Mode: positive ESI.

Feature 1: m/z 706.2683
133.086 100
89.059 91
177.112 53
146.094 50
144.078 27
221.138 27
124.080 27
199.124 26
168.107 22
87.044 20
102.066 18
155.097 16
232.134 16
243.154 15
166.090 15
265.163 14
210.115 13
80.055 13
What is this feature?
By mass alone: 89.059 C4H9O2+, 87.044 C4H7O2+. Possible markers: 89.059 (polyethylene glycol unit). RT 4.4 min.

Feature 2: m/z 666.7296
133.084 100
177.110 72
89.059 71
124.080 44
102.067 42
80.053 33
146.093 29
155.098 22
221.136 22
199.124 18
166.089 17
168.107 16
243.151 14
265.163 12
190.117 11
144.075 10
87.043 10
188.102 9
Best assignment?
By mass alone: 89.059 C4H9O2+, 87.043 C4H7O2+. Possible markers: 89.059 (polyethylene glycol unit). RT 4.4 min.

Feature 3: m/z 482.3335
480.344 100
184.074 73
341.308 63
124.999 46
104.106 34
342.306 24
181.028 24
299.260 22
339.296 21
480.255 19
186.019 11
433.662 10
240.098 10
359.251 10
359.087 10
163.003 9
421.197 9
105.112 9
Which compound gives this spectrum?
No annotation. RT 6.5 min.

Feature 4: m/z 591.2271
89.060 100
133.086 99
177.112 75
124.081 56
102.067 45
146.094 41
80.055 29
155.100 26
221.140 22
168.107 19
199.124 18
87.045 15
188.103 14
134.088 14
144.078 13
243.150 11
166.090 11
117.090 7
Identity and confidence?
By mass alone: 89.060 C4H9O2+, 87.045 C4H7O2+. Possible markers: 89.060 (polyethylene glycol unit). RT 4.4 min.

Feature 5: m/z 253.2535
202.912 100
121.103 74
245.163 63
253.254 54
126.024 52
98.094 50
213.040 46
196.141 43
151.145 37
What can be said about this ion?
Ion formula probably C17H33O+. A better scan would help confirm this. Much of the strong signal is not assigned to this ion. RT 7.8 min.

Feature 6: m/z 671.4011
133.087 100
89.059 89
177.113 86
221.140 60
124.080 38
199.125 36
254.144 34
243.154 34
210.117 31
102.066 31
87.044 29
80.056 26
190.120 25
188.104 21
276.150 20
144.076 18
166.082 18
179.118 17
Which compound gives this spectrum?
By mass alone: 144.076 C5H10N3O2+, 89.059 C4H9O2+, 87.044 C4H7O2+. Possible markers: 89.059 (polyethylene glycol unit). RT 4.1 min.

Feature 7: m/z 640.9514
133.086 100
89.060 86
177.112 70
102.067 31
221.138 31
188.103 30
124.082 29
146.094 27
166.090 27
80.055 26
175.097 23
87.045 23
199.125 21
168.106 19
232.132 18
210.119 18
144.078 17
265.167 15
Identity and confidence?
By mass alone: 89.060 C4H9O2+, 87.045 C4H7O2+. Possible markers: 89.060 (polyethylene glycol unit). RT 4.4 min.

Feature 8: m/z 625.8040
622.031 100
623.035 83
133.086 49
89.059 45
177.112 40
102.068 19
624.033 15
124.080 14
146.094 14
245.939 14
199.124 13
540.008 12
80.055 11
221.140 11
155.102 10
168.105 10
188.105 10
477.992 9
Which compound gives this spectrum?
By mass alone: 89.059 C4H9O2+. Possible markers: 89.059 (polyethylene glycol unit). RT 4.4 min.

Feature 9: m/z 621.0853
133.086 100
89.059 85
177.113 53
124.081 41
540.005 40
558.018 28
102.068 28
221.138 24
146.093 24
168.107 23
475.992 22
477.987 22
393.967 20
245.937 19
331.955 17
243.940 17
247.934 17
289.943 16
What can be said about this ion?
By mass alone: 89.059 C4H9O2+. Possible markers: 89.059 (polyethylene glycol unit). RT 4.4 min.

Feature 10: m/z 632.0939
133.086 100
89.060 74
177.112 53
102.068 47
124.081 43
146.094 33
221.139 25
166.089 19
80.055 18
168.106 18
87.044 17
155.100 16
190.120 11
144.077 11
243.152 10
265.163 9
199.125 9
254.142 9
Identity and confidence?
By mass alone: 89.060 C4H9O2+, 87.044 C4H7O2+. Possible markers: 89.060 (polyethylene glycol unit). RT 4.4 min.

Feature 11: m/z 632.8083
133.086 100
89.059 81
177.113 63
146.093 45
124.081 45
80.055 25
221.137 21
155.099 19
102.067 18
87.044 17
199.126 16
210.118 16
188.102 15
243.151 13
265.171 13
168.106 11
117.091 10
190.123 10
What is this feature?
By mass alone: 89.059 C4H9O2+, 87.044 C4H7O2+. Possible markers: 89.059 (polyethylene glycol unit). RT 4.4 min.

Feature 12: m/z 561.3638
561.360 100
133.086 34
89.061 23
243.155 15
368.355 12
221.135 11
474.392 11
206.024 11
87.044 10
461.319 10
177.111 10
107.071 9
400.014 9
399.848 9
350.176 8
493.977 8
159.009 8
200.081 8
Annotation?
By mass alone: 107.071 C4H11O3+, 87.044 C4H7O2+. RT 4.7 min.

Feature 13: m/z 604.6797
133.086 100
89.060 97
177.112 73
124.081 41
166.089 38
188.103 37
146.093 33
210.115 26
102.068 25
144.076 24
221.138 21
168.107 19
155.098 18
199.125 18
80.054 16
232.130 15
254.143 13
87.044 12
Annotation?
By mass alone: 144.076 C5H10N3O2+, 89.060 C4H9O2+, 87.044 C4H7O2+. Possible markers: 89.060 (polyethylene glycol unit). RT 4.3 min.

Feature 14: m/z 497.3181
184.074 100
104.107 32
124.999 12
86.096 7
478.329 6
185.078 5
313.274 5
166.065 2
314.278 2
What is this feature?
By mass alone: 104.107 C5H14NO+, 86.096 C5H12N+. Possible markers: 104.107 (choline). RT 6.2 min.

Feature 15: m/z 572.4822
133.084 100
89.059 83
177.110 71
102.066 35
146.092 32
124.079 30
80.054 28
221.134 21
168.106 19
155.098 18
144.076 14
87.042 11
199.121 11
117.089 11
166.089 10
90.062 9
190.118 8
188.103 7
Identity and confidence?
By mass alone: 144.076 C5H10N3O2+, 89.059 C4H9O2+. Possible markers: 89.059 (polyethylene glycol unit). RT 4.4 min.

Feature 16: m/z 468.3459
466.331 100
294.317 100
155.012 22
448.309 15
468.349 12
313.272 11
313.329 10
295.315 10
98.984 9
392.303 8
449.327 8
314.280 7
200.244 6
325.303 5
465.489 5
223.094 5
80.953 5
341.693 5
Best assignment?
Ion formula probably C23H51NO6P+. A better scan would help confirm this. RT 7.3 min.

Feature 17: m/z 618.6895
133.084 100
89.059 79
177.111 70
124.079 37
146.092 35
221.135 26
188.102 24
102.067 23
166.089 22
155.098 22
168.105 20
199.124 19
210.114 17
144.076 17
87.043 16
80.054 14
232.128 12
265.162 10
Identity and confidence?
By mass alone: 144.076 C5H10N3O2+, 89.059 C4H9O2+, 87.043 C4H7O2+. Possible markers: 89.059 (polyethylene glycol unit). RT 4.3 min.

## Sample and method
Source: Homo sapiens
Instrument: impact
Study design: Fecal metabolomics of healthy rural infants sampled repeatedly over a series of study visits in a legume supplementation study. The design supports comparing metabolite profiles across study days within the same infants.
Sample metadata: extract: ethanol-water (9:1); time: day 12; clinical group: healthy; method: C18 reverse phase, ESI positive, Maxis Impact HD; material: feces
Title: Malawi Legume Study
Accession: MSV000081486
